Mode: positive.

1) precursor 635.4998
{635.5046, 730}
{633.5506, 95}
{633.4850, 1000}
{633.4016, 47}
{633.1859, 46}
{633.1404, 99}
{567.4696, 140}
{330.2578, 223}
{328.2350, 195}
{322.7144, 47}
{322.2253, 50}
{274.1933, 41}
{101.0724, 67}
Ion formula probably C40H68NaO4+. This ion alone may not settle the call. Eluted at 14.5 min.

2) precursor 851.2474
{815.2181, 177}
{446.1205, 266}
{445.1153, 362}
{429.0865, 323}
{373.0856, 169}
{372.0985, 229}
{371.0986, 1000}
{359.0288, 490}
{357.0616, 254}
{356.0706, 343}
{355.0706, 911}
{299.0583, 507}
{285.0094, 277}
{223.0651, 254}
Likely siloxane background ion. Eluted at 13.4 min.

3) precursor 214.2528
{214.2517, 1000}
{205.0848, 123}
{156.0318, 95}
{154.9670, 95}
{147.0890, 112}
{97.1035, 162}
Ion formula C14H32N+; adduct and structure open. Eluted at 14.7 min.

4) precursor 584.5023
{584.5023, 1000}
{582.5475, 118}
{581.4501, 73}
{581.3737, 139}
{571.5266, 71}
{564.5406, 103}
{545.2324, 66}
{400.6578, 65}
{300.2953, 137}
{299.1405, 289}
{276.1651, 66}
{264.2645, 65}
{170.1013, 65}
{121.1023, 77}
Ion formula C36H67NNaO3+; adduct and structure open. This ion alone may not settle the call. Eluted at 13.2 min.

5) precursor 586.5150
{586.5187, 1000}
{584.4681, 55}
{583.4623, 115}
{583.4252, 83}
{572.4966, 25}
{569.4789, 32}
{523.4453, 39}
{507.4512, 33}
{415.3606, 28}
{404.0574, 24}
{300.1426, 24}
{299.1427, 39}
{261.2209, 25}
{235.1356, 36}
Ion formula C36H69NNaO3+; adduct and structure open. This ion alone may not settle the call. Eluted at 13.8 min.

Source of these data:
Sample origin: Mus musculus
Mass spectrometer: maXis
Preparation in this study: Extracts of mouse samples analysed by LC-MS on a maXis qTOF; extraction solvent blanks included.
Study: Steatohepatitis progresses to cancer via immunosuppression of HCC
